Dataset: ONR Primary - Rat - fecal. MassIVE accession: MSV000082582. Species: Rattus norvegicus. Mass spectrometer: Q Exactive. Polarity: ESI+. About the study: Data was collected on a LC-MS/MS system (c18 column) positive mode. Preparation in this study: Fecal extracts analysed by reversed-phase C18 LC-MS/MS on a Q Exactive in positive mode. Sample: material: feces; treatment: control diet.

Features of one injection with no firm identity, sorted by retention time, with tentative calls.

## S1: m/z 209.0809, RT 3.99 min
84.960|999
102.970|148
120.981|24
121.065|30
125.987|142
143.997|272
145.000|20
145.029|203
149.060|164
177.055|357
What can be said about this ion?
The ion is C11H13O4+. A better scan would help confirm this. Much of the strong signal is not assigned to this ion.

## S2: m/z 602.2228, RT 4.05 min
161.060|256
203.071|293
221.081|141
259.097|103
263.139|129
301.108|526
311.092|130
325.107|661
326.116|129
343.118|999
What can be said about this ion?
Likely formula C30H32O12 ([M+NH4]+, ion C30H36NO12+). Estimated probability 0.84.
Peak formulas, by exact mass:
- 343.118 = C19H19O6+
- 326.116 = C19H18O5+•
- 325.107 = C19H17O5+
- 311.092 = C18H15O5+
- 301.108 = C17H17O5+
- 259.097 = C15H15O4+
- 221.081 = C12H13O4+
- 203.071 = C12H11O3+
- 161.060 = C10H9O2+

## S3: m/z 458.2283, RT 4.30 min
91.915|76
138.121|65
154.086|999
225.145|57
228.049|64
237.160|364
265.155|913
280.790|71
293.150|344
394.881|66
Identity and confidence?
Ranked ion formulas (unconfirmed): C24H32N3O6+ (score 0.44, explains 66%). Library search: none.

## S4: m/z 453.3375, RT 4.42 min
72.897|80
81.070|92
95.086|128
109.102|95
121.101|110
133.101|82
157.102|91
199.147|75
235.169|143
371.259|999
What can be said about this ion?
Ion formula probably C30H45O3+. A better scan would help confirm this. Estimated probability 0.80.
Peak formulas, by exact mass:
- 371.259 = C24H35O3+ (loss of C6H10)
- 235.169 = C15H23O2+
- 199.147 = C15H19+
- 157.102 = C12H13+
- 133.101 = C10H13+
- 121.101 = C9H13+
- 109.102 = C8H13+
- 95.086 = C7H11+
- 81.070 = C6H9+

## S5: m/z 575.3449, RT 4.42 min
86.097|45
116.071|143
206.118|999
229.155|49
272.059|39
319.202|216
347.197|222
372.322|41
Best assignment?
Likely formula C30H46N4O7 ([M+H]+, ion C30H47N4O7+). Estimated probability 0.81.
Peak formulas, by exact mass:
- 372.322 = C20H42N3O3+
- 347.197 = C19H27N2O4+
- 319.202 = C18H27N2O3+
- 229.155 = C11H21N2O3+
- 206.118 = C12H16NO2+
- 116.071 = C5H10NO2+
- 86.097 = C5H12N+

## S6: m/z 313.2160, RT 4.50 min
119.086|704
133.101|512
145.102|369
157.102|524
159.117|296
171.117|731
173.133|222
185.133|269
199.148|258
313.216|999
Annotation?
Ion formula probably C21H29O2+. Estimated probability 0.81.
Peak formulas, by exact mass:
- 313.216 = C21H29O2+ precursor
- 199.148 = C15H19+
- 185.133 = C14H17+
- 173.133 = C13H17+
- 171.117 = C13H15+
- 159.117 = C12H15+
- 157.102 = C12H13+
- 145.102 = C11H13+
- 133.101 = C10H13+
- 119.086 = C9H11+

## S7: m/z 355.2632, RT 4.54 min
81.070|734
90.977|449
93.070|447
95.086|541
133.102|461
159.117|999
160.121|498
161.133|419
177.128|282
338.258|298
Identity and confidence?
Ion formula probably C24H35O2+. Possibly formed in the source. Estimated probability 0.70.
Peak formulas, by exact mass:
- 177.128 = C12H17O+
- 161.133 = C12H17+
- 159.117 = C12H15+
- 133.102 = C10H13+
- 95.086 = C7H11+
- 93.070 = C7H9+
- 81.070 = C6H9+

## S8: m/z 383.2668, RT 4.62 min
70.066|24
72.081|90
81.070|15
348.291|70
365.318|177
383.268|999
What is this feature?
The ion is C22H36N2NaO2+. Another ion of the same compound would help confirm this.

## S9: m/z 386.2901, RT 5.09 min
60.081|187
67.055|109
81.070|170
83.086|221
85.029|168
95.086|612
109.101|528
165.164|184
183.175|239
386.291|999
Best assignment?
Likely formula C21H39NO5 ([M+H]+, ion C21H40NO5+). Estimated probability 0.83.
Peak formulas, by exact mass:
- 386.291 = C21H40NO5+ precursor
- 183.175 = C12H23O+
- 165.164 = C12H21+
- 109.101 = C8H13+
- 95.086 = C7H11+
- 85.029 = C4H5O2+
- 83.086 = C6H11+
- 81.070 = C6H9+
- 67.055 = C5H7+
- 60.081 = C3H10N+

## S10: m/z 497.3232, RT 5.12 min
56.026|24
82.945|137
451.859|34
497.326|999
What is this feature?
Ion formula probably C29H46NaO5+. Another ion of the same compound would help confirm this.

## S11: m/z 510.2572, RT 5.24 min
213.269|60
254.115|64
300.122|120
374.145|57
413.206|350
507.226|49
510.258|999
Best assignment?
Likely formula C26H37N3O6 ([M+Na]+, ion C26H37N3NaO6+). A better scan would help confirm this. Estimated probability 0.77.
Peak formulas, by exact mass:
- 510.258 = C26H37N3NaO6+ precursor
- 374.145 = C17H23N2NaO6+•

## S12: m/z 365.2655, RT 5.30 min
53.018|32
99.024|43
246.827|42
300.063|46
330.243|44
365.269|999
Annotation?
Ion formula probably C20H38NaO4+. Another ion of the same compound would help confirm this.

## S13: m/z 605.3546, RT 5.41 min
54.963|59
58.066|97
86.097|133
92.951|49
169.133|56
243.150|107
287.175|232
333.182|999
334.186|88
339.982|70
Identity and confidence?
Fragments with one fitting formula: 86.097 C5H12N+, 58.066 C3H8N+. No formula scored well. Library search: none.

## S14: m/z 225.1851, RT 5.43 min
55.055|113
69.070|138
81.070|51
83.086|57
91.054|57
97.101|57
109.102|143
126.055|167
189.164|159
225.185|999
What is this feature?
The ion is C14H25O2+. Estimated probability 1.00.
Peak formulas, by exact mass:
- 225.185 = C14H25O2+ precursor
- 189.164 = C14H21+ (loss of 2 H2O)
- 109.102 = C8H13+
- 97.101 = C7H13+
- 91.054 = C7H7+
- 83.086 = C6H11+
- 81.070 = C6H9+
- 69.070 = C5H9+
- 55.055 = C4H7+

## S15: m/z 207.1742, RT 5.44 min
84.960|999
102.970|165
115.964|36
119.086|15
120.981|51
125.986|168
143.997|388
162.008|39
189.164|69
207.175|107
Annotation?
Ion formula probably C14H23O+. Another ion of the same compound would help confirm this. Much of the strong signal is not assigned to this ion.
